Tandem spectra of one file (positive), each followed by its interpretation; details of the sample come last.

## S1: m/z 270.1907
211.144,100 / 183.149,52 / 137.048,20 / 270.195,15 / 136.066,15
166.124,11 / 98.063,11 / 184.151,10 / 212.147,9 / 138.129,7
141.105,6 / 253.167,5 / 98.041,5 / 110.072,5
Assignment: Likely formula C12H23N5O2 ([M+H]+, ion C12H24N5O2+). Likely class: Carboxylic acids and derivatives. (p = 0.87). RT 45 s.
Peak formulas, by exact mass: 110.072 = C5H8N3+; 166.124 = C10H16NO+; 183.149 = C10H19N2O+; 211.144 = C11H19N2O2+; 253.167 = C12H21N4O2+; 270.195 = C12H24N5O2+ precursor
Structure candidates for C12H23N5O2 [M+H]+, most likely first: cyclo(L-Leu-Arg), CC(C)CC1NC(=O)C(CCCNC(=N)N)NC1=O: 45%; CCC(C)C1NC(=O)C(CCCNC(=N)N)NC1=O (in silico): 8%; something else: 47%

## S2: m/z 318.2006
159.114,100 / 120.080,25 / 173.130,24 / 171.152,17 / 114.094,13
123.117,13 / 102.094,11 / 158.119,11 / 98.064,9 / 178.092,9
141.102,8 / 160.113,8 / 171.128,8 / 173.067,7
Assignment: Ion formula probably C14H28N3O5+. Likely class: Carboxylic acids and derivatives. (p = 0.64). RT 153 s.
Peak formulas, by exact mass: 120.080 = C8H10N+; 123.117 = C9H15+; 141.102 = C7H13N2O+; 158.119 = C8H16NO2+; 159.114 = C7H15N2O2+; 160.113 = C11H14N+
Structure candidates for C14H27N3O5 [M+H]+, most likely first: Ser-Val-Leu, CC(C)CC(NC(=O)C(NC(=O)C(N)CO)C(C)C)C(=O)O: 5%; Val-Ser-Ile, CCC(C)C(NC(=O)C(CO)NC(=O)C(N)C(C)C)C(=O)O: 4%; Ser-Val-Ile, CCC(C)C(NC(=O)C(NC(=O)C(N)CO)C(C)C)C(=O)O: 4%; something else: 87%

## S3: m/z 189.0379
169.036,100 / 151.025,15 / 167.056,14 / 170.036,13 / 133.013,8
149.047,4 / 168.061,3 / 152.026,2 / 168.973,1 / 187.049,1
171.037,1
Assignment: Ion formula probably C5H10NaO6+. This ion alone may not settle the call. Some main peaks are unassigned, so the spectrum may be mixed. RT 188 s.

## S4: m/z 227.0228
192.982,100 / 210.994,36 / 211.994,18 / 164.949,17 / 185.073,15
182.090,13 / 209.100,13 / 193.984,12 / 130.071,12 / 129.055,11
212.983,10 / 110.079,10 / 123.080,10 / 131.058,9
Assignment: Composition C12H9ClNaO+; not identified further. This ion alone may not settle the call. Some main peaks are unassigned, so the spectrum may be mixed. RT 176 s.

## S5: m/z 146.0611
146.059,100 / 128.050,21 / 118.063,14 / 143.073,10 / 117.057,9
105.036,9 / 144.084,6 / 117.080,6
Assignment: Ion formula probably C9H8NO+. This scan alone may not settle the call. RT 71 s.

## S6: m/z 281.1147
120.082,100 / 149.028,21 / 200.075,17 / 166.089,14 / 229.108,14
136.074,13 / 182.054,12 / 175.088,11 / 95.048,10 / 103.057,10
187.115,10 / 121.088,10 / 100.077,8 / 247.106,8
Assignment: [M+H]+ of C13H16N2O5; a weak lead is Asp-Phe, NC(CC(=O)O)C(=O)NC(Cc1ccccc1)C(=O)O or something close to it. Likely class: Carboxylic acids and derivatives. (p = 0.58). RT 61 s.
Peak formulas, by exact mass: 95.048 = C6H7O+; 100.077 = C5H10NO+; 120.082 = C8H10N+; 136.074 = C8H10NO+
Structure candidates for C13H16N2O5 [M+H]+, most likely first: Asp-Phe, NC(CC(=O)O)C(=O)NC(Cc1ccccc1)C(=O)O: 58%; something else: 42%

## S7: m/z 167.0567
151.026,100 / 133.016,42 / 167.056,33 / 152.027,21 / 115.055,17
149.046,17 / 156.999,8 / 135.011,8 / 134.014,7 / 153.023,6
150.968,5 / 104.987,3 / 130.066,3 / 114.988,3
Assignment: Neutral losses: H2O to 149.046. Formula candidates: C6H7N4O2+ (score 0.22, explains 35%). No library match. RT 186 s.

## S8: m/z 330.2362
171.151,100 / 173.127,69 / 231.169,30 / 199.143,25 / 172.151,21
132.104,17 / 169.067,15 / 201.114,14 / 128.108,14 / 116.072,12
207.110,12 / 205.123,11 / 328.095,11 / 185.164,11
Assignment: Ion formula probably C16H32N3O4+. This scan alone may not settle the call. RT 161 s.

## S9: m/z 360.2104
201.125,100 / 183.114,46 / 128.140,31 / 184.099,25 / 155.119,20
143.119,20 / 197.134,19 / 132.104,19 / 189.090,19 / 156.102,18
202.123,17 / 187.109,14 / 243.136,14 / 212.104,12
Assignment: [M+H]+ of C16H29N3O6; a weak lead is Asp-Leu-Ile, CCC(C)C(NC(=O)C(CC(C)C)NC(=O)C(N)CC(=O)O)C(=O)O or something close to it. Likely class: Polypeptides. This scan alone may not settle the call. (p = 0.50). RT 185 s.
Peak formulas, by exact mass: 143.119 = C7H15N2O+; 156.102 = C8H14NO2+; 183.114 = C9H15N2O2+; 189.090 = C12H13O2+; 197.134 = C15H17+; 201.125 = C9H17N2O3+; 202.123 = C13H16NO+
Structure candidates for C16H29N3O6 [M+H]+, most likely first: Asp-Ile-Ile, CCC(C)C(NC(=O)C(NC(=O)C(N)CC(=O)O)C(C)CC)C(=O)O: 9%; Asp-Leu-Ile, CCC(C)C(NC(=O)C(CC(C)C)NC(=O)C(N)CC(=O)O)C(=O)O: 6%; Asp-Leu-Leu, CC(C)CC(NC(=O)C(CC(C)C)NC(=O)C(N)CC(=O)O)C(=O)O: 6%; Asp-Ile-Leu, CCC(C)C(NC(=O)C(N)CC(=O)O)C(=O)NC(CC(C)C)C(=O)O: 6%; something else: 73%

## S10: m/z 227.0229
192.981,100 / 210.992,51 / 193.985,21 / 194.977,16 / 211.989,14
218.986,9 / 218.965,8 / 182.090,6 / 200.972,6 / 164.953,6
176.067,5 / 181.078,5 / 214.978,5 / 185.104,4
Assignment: Reads as inorganic or metal-containing ion. This scan alone may not settle the call. (p = 0.78). RT 145 s.

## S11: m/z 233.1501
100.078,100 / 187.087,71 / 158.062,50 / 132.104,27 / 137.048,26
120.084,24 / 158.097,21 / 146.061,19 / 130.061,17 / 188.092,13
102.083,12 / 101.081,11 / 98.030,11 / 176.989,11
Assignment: Ion formula probably C10H21N2O4+. This ion alone may not settle the call. Some main peaks are unassigned, so the spectrum may be mixed. RT 30 s.

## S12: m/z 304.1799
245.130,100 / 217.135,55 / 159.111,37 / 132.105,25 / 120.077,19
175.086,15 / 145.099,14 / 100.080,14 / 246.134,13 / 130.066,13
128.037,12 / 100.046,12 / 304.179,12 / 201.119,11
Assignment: By mass alone: 130.066 C9H8N+. No formula scored well. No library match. RT 52 s.

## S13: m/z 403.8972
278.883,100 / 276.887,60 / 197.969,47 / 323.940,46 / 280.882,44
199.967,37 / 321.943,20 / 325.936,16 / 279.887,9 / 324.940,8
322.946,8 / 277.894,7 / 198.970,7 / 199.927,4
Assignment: Reads as inorganic or metal-containing ion. (p = 0.80). RT 81 s.

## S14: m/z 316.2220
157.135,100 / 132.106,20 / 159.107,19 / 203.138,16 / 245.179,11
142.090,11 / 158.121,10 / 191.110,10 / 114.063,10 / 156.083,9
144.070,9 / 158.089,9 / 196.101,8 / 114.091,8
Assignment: By mass alone: 157.135 C8H17N2O+. No formula scored well. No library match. RT 174 s.

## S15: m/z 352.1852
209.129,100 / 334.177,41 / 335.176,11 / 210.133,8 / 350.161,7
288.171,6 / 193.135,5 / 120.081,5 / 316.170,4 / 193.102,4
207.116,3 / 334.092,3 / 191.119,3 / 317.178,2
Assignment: Ion formula probably C17H26N3O5+. This ion alone may not settle the call. (p = 0.74). RT 170 s.
Peak formulas, by exact mass: 120.081 = C8H10N+; 193.135 = C11H17N2O+; 209.129 = C11H17N2O2+; 288.171 = C16H22N3O2+; 334.177 = C17H24N3O4+

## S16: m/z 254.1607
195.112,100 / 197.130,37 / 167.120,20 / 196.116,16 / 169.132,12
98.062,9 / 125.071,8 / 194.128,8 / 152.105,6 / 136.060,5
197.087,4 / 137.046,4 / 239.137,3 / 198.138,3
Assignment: [M+H]+ of C11H19N5O2; a weak lead is Verpacamide A, NC(N)=NCCCC1NC(=O)C2CCCN2C1=O or something close to it. (p = 0.52). RT 29 s.
Peak formulas, by exact mass: 125.071 = C6H9N2O+; 169.132 = C9H17N2O+; 194.128 = C10H16N3O+; 195.112 = C10H15N2O2+; 197.130 = C10H17N2O2+
Structure candidates for C11H19N5O2 [M+H]+, most likely first: Verpacamide A, NC(N)=NCCCC1NC(=O)C2CCCN2C1=O: 52%; something else: 48%

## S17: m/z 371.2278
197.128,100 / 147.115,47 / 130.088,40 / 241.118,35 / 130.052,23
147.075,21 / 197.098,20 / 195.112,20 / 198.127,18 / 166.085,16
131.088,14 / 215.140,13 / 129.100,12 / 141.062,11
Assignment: Likely formula C17H30N4O5 ([M+H]+, ion C17H31N4O5+). This scan alone may not settle the call. (p = 0.90). RT 50 s.
Peak formulas, by exact mass: 129.100 = C6H13N2O+; 130.088 = C6H12NO2+; 147.075 = C5H11N2O3+; 166.085 = C9H12NO2+; 195.112 = C10H15N2O2+; 197.128 = C10H17N2O2+; 198.127 = C14H16N+; 215.140 = C10H19N2O3+; 241.118 = C11H17N2O4+
Structure candidates for C17H30N4O5 [M+H]+, most likely first: Pyroglutamylisoleucyllysine, CCC(C)C(NC(=O)C1CCC(=O)N1)C(=O)NC(CCCCN)C(=O)O: 22%; PyroGlu-Leu-Lys, CC(C)CC(NC(=O)C1CCC(=O)N1)C(=O)NC(CCCCN)C(=O)O: 17%; something else: 61%

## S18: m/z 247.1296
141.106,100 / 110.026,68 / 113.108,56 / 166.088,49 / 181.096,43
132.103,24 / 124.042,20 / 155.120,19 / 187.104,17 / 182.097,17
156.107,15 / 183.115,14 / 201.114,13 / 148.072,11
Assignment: Ion formula probably C10H19N2O5+. This scan alone may not settle the call. Some main peaks are unassigned, so the spectrum may be mixed. RT 34 s.

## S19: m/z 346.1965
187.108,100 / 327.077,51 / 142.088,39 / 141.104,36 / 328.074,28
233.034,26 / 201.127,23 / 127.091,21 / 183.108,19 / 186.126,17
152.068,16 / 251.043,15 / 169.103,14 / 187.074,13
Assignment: Composition C15H28N3O6+; not identified further. This scan alone may not settle the call. Some main peaks are unassigned, so the spectrum may be mixed. RT 135 s.

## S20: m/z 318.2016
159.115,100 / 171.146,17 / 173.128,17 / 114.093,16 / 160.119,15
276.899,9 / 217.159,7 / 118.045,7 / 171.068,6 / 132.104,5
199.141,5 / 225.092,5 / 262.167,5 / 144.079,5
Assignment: Likely formula C14H27N3O5 ([M+H]+, ion C14H28N3O5+). Some main peaks are unassigned, so the spectrum may be mixed. RT 114 s.

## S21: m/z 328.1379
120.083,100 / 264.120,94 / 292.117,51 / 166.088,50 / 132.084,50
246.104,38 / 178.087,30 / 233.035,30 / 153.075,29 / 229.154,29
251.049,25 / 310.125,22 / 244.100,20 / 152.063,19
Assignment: Ion formula probably C15H22NO7+. RT 34 s.

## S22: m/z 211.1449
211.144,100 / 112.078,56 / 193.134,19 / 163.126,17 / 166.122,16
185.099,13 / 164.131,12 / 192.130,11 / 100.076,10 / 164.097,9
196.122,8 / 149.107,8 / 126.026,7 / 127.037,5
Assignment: Ion formula probably C11H19N2O2+. This scan alone may not settle the call. RT 138 s.

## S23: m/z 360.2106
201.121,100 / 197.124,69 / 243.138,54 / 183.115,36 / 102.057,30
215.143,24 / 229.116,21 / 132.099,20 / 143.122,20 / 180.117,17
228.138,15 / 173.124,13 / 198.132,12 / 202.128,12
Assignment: Ion formula probably C16H30N3O6+. This scan alone may not settle the call. RT 152 s.

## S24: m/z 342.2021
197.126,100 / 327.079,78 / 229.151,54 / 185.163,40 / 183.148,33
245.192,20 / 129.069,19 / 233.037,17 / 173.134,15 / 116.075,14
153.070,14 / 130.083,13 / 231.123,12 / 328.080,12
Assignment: Ion formula probably C16H28N3O5+. This scan alone may not settle the call. RT 181 s.

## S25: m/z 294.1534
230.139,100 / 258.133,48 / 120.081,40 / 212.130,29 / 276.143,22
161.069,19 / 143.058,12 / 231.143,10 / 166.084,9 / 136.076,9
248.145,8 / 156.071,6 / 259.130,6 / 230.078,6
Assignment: [M+H]+ of C12H23NO7; a weak lead is CC(C)CC(NC(C=O)C(O)C(O)C(O)CO)C(=O)O or something close to it. Likely class: Carboxylic acids and derivatives. (p = 0.67). RT 25 s.
Peak formulas, by exact mass: 120.081 = C8H10N+; 136.076 = C8H10NO+; 166.084 = C9H12NO2+; 230.139 = C11H20NO4+; 258.133 = C12H20NO5+; 276.143 = C12H22NO6+
Structure candidates for C12H23NO7 [M+H]+, most likely first: CC(C)CC(NC(C=O)C(O)C(O)C(O)CO)C(=O)O: 43%; CC(C)CC(NCC(=O)C(O)C(O)C(O)CO)C(=O)O: 4%; CC(C)(C)C(N)C(=O)OCC(=O)C(O)C(O)C(O)CO: 3%; something else: 50%

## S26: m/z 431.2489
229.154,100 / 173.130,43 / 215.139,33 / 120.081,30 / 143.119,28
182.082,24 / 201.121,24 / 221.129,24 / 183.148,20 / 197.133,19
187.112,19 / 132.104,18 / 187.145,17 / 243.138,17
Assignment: By mass alone: 143.119 C7H15N2O+, 120.081 C8H10N+. Often a marker: 120.081 (phenylalanine immonium); isomers are possible. No formula scored well. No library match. RT 165 s.

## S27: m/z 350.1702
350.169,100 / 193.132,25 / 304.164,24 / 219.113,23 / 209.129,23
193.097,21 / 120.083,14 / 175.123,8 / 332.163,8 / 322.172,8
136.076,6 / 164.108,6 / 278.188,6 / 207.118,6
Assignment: Ion formula probably C17H24N3O5+. (p = 0.54). RT 153 s.
Peak formulas, by exact mass: 136.076 = C8H10NO+; 164.108 = C10H14NO+; 175.123 = C11H15N2+; 193.097 = C10H13N2O2+; 193.132 = C11H17N2O+; 207.118 = C16H15+; 209.129 = C11H17N2O2+; 219.113 = C12H15N2O2+; 278.188 = C15H24N3O2+; 304.164 = C16H22N3O3+; 332.163 = C17H22N3O4+; 350.169 = C17H24N3O5+ precursor

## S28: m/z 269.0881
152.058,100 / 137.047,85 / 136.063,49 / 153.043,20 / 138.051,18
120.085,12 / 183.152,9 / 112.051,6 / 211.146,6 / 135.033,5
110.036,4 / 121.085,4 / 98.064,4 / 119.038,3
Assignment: [M+H]+ of C10H12N4O5, probably Inosine, O=c1nc[nH]c2c1ncn2C1OC(CO)C(O)C1O. Likely class: Purine nucleosides. (p = 0.75). RT 26 s.
Peak formulas, by exact mass: 112.051 = C4H6N3O+
Structure candidates for C10H12N4O5 [M+H]+, most likely first: Inosine, O=c1nc[nH]c2c1ncn2C1OC(CO)C(O)C1O: 75%; Allopurinol riboside, OCC1OC(n2ncc3c(O)ncnc32)C(O)C1O: 4%; something else: 21%

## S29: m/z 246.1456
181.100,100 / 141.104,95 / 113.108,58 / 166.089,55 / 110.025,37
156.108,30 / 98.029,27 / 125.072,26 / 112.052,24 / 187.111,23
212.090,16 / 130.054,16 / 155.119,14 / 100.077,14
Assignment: By mass alone: 155.119 C8H15N2O+, 113.108 C6H13N2+. No formula scored well. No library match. RT 33 s.

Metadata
Source given for the study: animalia
MS platform: maXis
Preparation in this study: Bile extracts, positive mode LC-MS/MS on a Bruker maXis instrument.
Method: positive mode LC-MS/MS, maXis
Material: bile
Title: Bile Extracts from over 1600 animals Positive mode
Tags: Bile Acids, Animals, Bile Salts
Repository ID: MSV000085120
